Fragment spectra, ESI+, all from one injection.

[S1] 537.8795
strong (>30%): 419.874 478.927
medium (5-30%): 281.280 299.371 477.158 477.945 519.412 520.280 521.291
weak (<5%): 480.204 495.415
Likely inorganic or metal-containing ion. A better scan would help confirm this. Confidence 0.78. It comes off at 1537 s.

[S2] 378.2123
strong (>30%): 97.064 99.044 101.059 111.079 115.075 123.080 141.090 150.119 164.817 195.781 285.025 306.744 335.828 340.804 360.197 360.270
Ion formula probably C17H32NO8+. A better scan would help confirm this. It comes off at 1541 s.

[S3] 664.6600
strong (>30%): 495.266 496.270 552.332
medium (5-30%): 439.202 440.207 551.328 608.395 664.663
Ion formula probably C43H86NO3+. Some main peaks are unassigned, so the spectrum may be mixed. It comes off at 1542 s.

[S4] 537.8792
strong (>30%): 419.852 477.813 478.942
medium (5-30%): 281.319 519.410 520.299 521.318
Likely inorganic or metal-containing ion. Confidence 0.80. It comes off at 1548 s.

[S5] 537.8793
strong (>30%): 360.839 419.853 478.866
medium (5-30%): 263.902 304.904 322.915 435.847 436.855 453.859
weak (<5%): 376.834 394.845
Likely inorganic or metal-containing ion. Confidence 0.80. It comes off at 1558 s.

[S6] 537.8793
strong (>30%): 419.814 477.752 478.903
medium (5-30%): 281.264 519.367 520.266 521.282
Likely inorganic or metal-containing ion. Confidence 0.65. It comes off at 1558 s.

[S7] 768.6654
strong (>30%): 151.076 [C9H11O2+] 191.107 [C12H15O2+]
medium (5-30%): 93.070 [C7H9+] 95.085 [C7H11+] 107.085 [C8H11+] 109.101 [C8H13+] 121.101 [C9H13+] 123.117 [C9H15+] 135.117 [C10H15+] 137.132 [C10H17+] 147.117 [C11H15+] 149.133 [C11H17+] 161.132 [C12H17+] 163.148 [C12H19+] 175.147 177.164 [C13H21+] 184.073 189.163 [C14H21+] 191.179 [C14H23+] 203.179 [C15H23+] 205.123 [C13H17O2+] 338.343 [C22H44NO+]
weak (<5%): 97.101 [C7H13+] 219.137 [C14H19O2+] 768.664 [C53H86NO2+ (precursor)]
C53H86NO2+; most likely C53H82O2 as [M+NH4]+. No structure assigned. Class: Prenol lipids. Confidence 0.73. It comes off at 1560 s.
Structure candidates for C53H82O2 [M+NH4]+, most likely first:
plastochromanol 8, CC(C)=CCCC(C)=CCCC(C)=CCCC(C)=CCCC(C)=CCCC(C)=CCCC(C)=CCCC(C)=CCCC1(C)CCc2cc(O)c(C)c(C)c2O1 (0.25)
plastoquinol-9, CC(C)=CCCC(C)=CCCC(C)=CCCC(C)=CCCC(C)=CCCC(C)=CCCC(C)=CCCC(C)=CCCC(C)=CCc1cc(O)c(C)c(C)c1O (0.22)
other (0.53)

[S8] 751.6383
strong (>30%): 151.076 [C9H11O2+] 751.639 [C53H83O2+ (precursor)]
medium (5-30%): 95.085 [C7H11+] 109.101 [C8H13+] 121.101 [C9H13+] 123.117 [C9H15+] 135.117 [C10H15+] 137.133 [C10H17+] 149.133 [C11H17+] 163.149 [C12H19+] 177.164 [C13H21+] 191.107 [C12H15O2+] 191.180 [C14H23+] 205.122 [C13H17O2+]
weak (<5%): 107.085 [C8H11+] 147.117 [C11H15+] 161.133 [C12H17+] 165.091 [C10H13O2+] 175.148 [C13H19+] 189.164 [C14H21+] 203.180 [C15H23+] 217.196 [C16H25+] 219.139 [C14H19O2+] 231.211 [C17H27+] 545.509 [C40H65+] 550.492
Ion formula probably C53H83O2+. Class: Prenol lipids. Confidence 0.76. It comes off at 1561 s.
Structure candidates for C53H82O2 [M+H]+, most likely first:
plastochromanol 8, CC(C)=CCCC(C)=CCCC(C)=CCCC(C)=CCCC(C)=CCCC(C)=CCCC(C)=CCCC(C)=CCCC1(C)CCc2cc(O)c(C)c(C)c2O1 (0.16)
plastoquinol-9, CC(C)=CCCC(C)=CCCC(C)=CCCC(C)=CCCC(C)=CCCC(C)=CCCC(C)=CCCC(C)=CCCC(C)=CCc1cc(O)c(C)c(C)c1O (0.15)
other (0.69)

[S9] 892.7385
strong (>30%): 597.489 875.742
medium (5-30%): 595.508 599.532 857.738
Ion formula probably C57H98NO6+. It comes off at 1562 s.

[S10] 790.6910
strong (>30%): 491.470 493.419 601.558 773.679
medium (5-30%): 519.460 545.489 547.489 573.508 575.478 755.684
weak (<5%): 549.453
The ion is C49H92NO6+. It comes off at 1568 s.

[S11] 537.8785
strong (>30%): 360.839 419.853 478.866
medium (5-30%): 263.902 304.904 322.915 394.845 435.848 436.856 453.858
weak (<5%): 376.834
Likely inorganic or metal-containing ion. Confidence 0.80. It comes off at 1568 s.

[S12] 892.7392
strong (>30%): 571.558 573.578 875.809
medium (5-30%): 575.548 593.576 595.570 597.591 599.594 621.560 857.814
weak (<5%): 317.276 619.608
Ion formula probably C57H98NO6+. It comes off at 1575 s.

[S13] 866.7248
strong (>30%): 317.209
medium (5-30%): 91.054 [C7H7+] 93.070 [C7H9+] 95.085 [C7H11+] 105.070 [C8H9+] 107.085 [C8H11+] 109.101 [C8H13+] 117.070 [C9H9+] 119.086 [C9H11+] 121.101 [C9H13+] 123.117 [C9H15+] 131.086 [C10H11+] 133.101 [C10H13+] 135.117 [C10H15+] 145.101 [C11H13+] 147.117 [C11H15+] 149.133 [C11H17+] 159.117 [C12H15+] 161.133 [C12H17+] 201.164 [C15H21+] 203.180 [C15H23+] 263.237 [C18H31O+] 285.242 [C17H33O3+] 291.193 318.212 337.274 [C21H37O3+] 339.289 [C21H39O3+] 545.456 [C35H61O4+] 547.473 [C35H63O4+] 567.442 [C37H59O4+] 569.457 [C37H61O4+] 571.472 [C37H63O4+] 573.488 [C37H65O4+] 599.503 [C39H67O4+] 601.519 [C39H69O4+] 609.448
The ion is C55H96NO6+. Class: Glycerolipids. Confidence 1.00. It comes off at 1575 s.

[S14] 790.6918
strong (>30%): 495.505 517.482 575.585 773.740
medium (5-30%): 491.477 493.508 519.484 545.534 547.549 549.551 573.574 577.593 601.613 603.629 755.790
The ion is C49H92NO6+. A better scan would help confirm this. It comes off at 1578 s.

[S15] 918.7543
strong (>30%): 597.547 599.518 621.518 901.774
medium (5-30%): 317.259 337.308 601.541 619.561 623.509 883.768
Ion formula probably C59H100NO6+. It comes off at 1579 s.

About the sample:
Organism or sample type: Homo sapiens
MS platform: LTQ Velos ETD
Preparation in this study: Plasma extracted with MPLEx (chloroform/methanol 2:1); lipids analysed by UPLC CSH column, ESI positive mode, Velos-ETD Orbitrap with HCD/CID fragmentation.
Method: LC-MS/MS lipidomics, positive mode
Material: blood plasma
Clinical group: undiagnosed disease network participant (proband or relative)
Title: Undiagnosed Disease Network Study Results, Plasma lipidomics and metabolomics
